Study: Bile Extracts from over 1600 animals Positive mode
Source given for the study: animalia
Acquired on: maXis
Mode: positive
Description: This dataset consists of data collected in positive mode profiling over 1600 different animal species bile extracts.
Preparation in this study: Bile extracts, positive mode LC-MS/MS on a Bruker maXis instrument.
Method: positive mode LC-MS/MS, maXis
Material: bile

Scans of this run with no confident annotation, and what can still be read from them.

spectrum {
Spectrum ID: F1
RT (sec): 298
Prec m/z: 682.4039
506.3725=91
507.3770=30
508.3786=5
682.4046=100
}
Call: Neutral losses: C6H8O6 to 506.3725. Ranked ion formulas (unconfirmed): C36H61NO9P+, score 0.09.

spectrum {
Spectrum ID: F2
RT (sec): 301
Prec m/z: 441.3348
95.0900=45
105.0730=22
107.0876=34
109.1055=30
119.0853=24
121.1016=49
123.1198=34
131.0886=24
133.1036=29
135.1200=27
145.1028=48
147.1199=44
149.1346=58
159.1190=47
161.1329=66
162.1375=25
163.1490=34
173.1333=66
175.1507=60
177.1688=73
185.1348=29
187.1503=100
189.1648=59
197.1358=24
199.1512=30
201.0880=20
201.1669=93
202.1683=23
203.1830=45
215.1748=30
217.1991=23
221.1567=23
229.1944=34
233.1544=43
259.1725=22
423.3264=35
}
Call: Best ion formula, uncertain: C29H45O3+. Possibly formed in the source. Much of the strong signal is not assigned to this ion.

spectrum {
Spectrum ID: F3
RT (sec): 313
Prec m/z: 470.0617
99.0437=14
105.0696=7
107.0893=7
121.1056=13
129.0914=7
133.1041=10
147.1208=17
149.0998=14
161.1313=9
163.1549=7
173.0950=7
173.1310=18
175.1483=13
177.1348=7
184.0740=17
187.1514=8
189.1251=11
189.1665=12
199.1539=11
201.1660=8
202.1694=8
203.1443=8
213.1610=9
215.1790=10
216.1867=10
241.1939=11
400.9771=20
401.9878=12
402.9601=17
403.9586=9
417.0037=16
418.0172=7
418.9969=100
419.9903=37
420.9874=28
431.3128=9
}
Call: Small ions: 163.1549 C6H19N4O+, 105.0696 C8H9+.

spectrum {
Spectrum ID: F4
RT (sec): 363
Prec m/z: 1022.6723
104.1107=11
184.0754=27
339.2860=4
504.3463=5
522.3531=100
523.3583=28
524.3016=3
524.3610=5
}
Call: Best ion formula, uncertain: C52H92N7O13+. This spectrum alone may not be enough to confirm it. Much of the strong signal is not assigned to this ion.

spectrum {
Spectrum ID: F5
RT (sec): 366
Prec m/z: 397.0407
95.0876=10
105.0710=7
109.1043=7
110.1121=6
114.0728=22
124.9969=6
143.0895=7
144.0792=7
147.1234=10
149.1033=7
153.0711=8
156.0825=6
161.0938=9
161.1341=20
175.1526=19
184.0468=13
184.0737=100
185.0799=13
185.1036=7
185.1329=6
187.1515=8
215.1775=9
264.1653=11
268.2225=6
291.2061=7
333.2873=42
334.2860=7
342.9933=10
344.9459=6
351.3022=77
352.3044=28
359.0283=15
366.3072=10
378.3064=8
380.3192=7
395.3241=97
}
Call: Small ions: 153.0711 C12H9+, 147.1234 C5H15N4O+, 105.0710 C8H9+.

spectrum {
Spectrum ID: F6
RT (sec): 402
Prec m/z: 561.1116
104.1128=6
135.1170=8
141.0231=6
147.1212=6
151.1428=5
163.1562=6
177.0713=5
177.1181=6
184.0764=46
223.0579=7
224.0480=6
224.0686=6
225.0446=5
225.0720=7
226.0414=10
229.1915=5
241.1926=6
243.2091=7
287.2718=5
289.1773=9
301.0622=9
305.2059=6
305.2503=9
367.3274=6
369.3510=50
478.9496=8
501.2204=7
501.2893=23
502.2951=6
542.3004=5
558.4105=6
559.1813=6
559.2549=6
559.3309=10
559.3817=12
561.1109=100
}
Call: Small ions: 163.1562 C6H19N4O+, 135.1170 C10H15+.

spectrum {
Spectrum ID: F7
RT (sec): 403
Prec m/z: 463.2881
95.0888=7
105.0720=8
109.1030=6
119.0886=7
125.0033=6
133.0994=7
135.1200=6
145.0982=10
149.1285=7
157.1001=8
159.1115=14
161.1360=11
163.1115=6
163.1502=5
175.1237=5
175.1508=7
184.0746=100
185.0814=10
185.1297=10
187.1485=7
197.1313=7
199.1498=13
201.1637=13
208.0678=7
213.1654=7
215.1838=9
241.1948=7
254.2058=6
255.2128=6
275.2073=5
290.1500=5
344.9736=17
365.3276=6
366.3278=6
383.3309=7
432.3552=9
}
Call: Small ions: 149.1285 C6H17N2O2+.

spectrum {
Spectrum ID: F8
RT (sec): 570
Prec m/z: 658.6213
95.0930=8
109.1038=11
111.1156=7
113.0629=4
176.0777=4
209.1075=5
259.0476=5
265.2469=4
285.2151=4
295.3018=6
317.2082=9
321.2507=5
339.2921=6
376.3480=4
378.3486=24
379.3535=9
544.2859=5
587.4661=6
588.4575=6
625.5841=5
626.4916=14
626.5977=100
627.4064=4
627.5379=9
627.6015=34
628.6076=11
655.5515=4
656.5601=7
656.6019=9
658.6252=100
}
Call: Reads as inorganic or metal-containing ion.

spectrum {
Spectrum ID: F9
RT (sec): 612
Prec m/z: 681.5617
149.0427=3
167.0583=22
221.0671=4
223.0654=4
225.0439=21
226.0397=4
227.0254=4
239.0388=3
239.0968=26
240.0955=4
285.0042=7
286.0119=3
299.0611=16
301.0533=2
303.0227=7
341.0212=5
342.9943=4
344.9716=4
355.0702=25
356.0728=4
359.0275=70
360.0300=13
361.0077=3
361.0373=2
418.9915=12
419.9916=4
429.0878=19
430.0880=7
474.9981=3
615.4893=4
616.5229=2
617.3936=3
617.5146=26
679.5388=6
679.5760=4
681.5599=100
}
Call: Reads as siloxane background ion.

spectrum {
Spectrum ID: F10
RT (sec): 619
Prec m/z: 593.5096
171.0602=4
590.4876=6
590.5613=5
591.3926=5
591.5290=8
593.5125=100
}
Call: Best ion formula, uncertain: C37H69O5+. A better scan would help confirm this.
